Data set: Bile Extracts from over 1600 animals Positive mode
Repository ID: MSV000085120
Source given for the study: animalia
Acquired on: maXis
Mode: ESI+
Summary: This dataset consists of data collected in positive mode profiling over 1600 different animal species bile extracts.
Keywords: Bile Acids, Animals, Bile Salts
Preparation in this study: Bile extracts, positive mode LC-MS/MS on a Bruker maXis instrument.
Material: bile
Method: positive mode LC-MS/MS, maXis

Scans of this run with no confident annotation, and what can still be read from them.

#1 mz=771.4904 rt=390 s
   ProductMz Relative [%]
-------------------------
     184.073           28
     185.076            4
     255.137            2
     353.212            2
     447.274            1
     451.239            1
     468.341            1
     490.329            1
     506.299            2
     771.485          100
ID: Tentatively the lipid PS 34:5 (C40H68NO10P, [M+NH4]+). Confidence 0.52.
Peak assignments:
- 771.485 = C40H72N2O10P+ (precursor)
- 506.299 = C28H45NO5P+
- 490.329 = C25H49NO6P+
- 255.137 = C17H19O2+
- 184.073 = C5H15NO4P+

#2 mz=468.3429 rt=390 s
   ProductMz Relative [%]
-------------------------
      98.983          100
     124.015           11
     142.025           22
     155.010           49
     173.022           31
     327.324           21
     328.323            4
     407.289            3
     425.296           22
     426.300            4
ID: Tentatively the lipid LPE O-18:0 (C23H50NO6P, [M+H]+). Confidence 0.51.
Peak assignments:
- 327.324 = C21H43O2+ (loss of C2H8NO4P)
- 155.010 = C3H8O5P+
- 142.025 = C2H9NO4P+
- 124.015 = C2H7NO3P+
- 98.983 = H4O4P+

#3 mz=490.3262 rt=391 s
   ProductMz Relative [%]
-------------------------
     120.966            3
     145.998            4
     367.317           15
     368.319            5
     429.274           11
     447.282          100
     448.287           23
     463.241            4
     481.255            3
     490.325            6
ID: Probably LPE O-18:0, C23H50NO6P, as [M+Na]+. Confidence 0.81.
Peak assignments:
- 490.325 = C23H50NNaO6P+ (precursor)
- 447.282 = C21H45NaO6P+ (loss of C2H5N)
- 429.274 = C21H43NaO5P+ (loss of C2H7NO)
- 367.317 = C21H44NaO3+ (loss of C2H6NO3P)

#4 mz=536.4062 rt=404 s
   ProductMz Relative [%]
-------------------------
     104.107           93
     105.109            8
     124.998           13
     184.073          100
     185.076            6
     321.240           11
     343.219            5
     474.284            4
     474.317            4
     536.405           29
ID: Tentatively the lipid LPC O-20:1 (C28H58NO6P, [M+H]+). Confidence 0.54.
Peak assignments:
- 536.405 = C28H59NO6P+ (precursor)
- 124.998 = C2H6O4P+
- 104.107 = C5H14NO+

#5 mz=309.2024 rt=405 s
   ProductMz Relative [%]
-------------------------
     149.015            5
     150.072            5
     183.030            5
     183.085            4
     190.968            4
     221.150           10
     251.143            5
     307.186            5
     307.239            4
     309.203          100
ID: Tentatively 2,2,4-Trimethyl-1,3-pentadienol diisobutyrate, CC(C)C(=O)OCC(C)(C)C(OC(=O)C(C)C)C(C)C or a related isomer (C16H30O4, [M+Na]+).

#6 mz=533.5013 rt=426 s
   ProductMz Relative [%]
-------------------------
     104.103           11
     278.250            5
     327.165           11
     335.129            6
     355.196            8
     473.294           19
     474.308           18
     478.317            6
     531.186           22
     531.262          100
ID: Tentative composition C32H66N2NaO2+. This ion alone may not settle the call. Much of the strong signal is not assigned to this ion.

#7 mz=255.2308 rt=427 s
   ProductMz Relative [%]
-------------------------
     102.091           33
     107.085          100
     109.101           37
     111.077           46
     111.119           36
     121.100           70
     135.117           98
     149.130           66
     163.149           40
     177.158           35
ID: Composition C16H31O2+; not identified further. Much of the strong signal is not assigned to this ion.

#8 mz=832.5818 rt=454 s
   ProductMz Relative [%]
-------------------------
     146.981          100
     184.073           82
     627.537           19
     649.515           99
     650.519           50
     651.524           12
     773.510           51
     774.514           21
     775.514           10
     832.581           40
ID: Tentative composition C46H84NNaO8P+. Likely class: Glycerophospholipids. Confidence 0.61.
Peak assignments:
- 832.581 = C46H84NNaO8P+ (precursor)
- 773.510 = C43H75NaO8P+ (loss of C3H9N)
- 627.537 = C36H77NaO4P+
- 146.981 = C2H5NaO4P+

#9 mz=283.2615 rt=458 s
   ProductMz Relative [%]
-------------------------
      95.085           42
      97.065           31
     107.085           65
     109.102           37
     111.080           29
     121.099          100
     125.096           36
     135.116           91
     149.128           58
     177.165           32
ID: Probably FA 18:1, C18H34O2, as [M+H]+. Confidence 0.76.
Peak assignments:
- 135.116 = C10H15+ (loss of C8H20O2)
- 125.096 = C8H13O+ (loss of C10H22O)
- 121.099 = C9H13+ (loss of C9H22O2)
- 111.080 = C7H11O+ (loss of C11H24O)
- 109.102 = C8H13+ (loss of C10H22O2)
- 107.085 = C8H11+ (loss of C10H24O2)
- 97.065 = C6H9O+ (loss of C12H26O)
- 95.085 = C7H11+ (loss of C11H24O2)

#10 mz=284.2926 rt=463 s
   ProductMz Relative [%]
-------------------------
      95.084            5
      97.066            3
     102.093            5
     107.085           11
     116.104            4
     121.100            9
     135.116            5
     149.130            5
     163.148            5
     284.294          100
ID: Tentative composition C18H38NO+. A better scan would help confirm this.

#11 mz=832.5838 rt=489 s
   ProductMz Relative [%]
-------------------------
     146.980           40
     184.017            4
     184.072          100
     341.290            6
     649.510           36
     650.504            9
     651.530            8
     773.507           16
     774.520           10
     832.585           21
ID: Tentative composition C46H84NNaO8P+. Confidence 0.61.
Peak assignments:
- 832.585 = C46H84NNaO8P+ (precursor)
- 773.507 = C43H75NaO8P+ (loss of C3H9N)
- 146.980 = C2H5NaO4P+

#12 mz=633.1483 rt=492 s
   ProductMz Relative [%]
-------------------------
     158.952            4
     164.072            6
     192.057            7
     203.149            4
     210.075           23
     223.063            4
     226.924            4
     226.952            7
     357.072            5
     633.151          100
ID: Reads as siloxane background ion. A better scan would help confirm this. Confidence 0.93.

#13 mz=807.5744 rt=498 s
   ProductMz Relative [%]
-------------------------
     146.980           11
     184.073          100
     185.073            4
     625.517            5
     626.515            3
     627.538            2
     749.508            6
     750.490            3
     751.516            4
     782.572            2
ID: Tentative composition C46H81NO8P+. The selected precursor is its M+1 isotope peak. Confidence 0.50.

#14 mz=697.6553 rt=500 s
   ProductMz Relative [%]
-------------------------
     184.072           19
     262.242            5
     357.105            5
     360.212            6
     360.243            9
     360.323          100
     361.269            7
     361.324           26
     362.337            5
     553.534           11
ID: Tentative composition C44H86N2NaO2+. This ion alone may not settle the call. Confidence 0.85.
Peak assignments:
- 553.534 = C37H70NaO+ (loss of C7H16N2O)

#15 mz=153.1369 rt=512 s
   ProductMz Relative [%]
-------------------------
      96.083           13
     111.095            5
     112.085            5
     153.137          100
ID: Tentative composition C9H17N2+. A better scan would help confirm this.

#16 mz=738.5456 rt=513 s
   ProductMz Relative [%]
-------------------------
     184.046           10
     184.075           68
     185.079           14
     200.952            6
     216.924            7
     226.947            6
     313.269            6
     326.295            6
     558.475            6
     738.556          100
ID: Probably PC O-34:5, C42H76NO7P, as [M+H]+. A better scan would help confirm this. Confidence 0.70.
Peak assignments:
- 184.075 = C12H10NO+

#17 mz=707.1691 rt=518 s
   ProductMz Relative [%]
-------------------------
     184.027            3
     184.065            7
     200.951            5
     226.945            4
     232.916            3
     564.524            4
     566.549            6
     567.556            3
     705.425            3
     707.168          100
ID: Reads as siloxane background ion. A better scan would help confirm this. Confidence 0.93.

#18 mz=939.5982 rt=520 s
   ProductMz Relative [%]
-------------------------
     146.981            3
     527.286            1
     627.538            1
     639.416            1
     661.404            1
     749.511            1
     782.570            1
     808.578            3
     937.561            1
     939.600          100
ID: Tentative composition C51H88O13P+. A better scan would help confirm this.

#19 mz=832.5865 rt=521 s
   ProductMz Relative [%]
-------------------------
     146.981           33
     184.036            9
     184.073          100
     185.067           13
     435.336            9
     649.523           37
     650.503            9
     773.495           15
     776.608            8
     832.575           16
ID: Likely formula C48H82NO8P ([M+H]+, ion C48H83NO8P+). Likely class: Glycerophospholipids. Confidence 0.84.
Peak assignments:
- 832.575 = C48H83NO8P+ (precursor)
- 184.036 = C4H11NO5P+

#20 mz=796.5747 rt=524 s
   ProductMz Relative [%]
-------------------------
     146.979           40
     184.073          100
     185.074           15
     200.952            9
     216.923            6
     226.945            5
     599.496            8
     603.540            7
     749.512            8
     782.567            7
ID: Tentative composition C45H83NO8P+.
Peak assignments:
- 782.567 = C44H81NO8P+ (loss of CH2)
- 184.073 = C5H15NO4P+

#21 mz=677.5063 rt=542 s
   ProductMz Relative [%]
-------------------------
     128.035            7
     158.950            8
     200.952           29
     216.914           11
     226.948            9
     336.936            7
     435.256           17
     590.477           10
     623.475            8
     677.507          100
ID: Composition C37H70N2NaO7+; not identified further. A better scan would help confirm this.

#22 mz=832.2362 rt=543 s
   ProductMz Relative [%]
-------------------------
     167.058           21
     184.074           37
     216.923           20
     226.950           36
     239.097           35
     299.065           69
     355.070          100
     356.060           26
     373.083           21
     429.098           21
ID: Reads as siloxane background ion. A better scan would help confirm this. Confidence 0.93.

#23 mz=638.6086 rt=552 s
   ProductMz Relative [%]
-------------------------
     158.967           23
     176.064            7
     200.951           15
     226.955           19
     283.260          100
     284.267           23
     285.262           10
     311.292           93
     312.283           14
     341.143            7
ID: Tentative composition C40H80NO4+. Confidence 0.88.
Peak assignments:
- 311.292 = C20H39O2+
- 283.260 = C18H35O2+

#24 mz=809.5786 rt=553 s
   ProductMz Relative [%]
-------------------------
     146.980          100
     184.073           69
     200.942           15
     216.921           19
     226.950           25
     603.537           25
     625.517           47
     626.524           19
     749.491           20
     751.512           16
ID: Tentative composition C45H82N2O8P+. Confidence 0.59.
Peak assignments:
- 184.073 = C5H15NO4P+

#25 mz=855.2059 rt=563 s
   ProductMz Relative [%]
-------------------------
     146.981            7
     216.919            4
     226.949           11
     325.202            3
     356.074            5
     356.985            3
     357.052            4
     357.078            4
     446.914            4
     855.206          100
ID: Tentative composition C42H40NaO18+. A better scan would help confirm this.

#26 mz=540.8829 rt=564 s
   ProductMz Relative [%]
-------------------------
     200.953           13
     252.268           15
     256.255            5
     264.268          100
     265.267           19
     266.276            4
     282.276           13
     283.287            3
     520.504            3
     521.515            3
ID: Reads as inorganic or metal-containing ion. A better scan would help confirm this. Confidence 0.71.

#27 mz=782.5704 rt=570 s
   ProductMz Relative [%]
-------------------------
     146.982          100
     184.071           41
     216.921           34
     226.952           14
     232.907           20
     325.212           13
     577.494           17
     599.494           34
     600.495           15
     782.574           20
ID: Tentatively the lipid PC 36:4 (C44H80NO8P, [M+H]+). Confidence 0.70.
Peak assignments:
- 782.574 = C44H81NO8P+ (precursor)
- 577.494 = C33H70O5P+
- 184.071 = C5H15NO4P+
- 146.982 = C4H4O4P+

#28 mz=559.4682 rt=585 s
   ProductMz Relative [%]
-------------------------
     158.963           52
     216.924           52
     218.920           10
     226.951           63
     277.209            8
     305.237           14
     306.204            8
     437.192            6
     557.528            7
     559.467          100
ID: Tentative composition C36H63O4+. A better scan would help confirm this. Much of the strong signal is not assigned to this ion.

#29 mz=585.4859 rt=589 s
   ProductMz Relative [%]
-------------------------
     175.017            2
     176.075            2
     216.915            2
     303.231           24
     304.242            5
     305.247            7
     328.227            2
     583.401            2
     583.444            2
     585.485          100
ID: Tentative composition C38H65O4+. Confidence 0.56.
Peak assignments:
- 585.485 = C38H65O4+ (precursor)
- 305.247 = C20H33O2+
- 303.231 = C20H31O2+

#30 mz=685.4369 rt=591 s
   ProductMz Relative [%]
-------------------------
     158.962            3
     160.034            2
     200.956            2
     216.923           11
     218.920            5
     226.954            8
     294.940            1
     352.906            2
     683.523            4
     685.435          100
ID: Composition C42H63NaO4P+; not identified further. This ion alone may not settle the call.
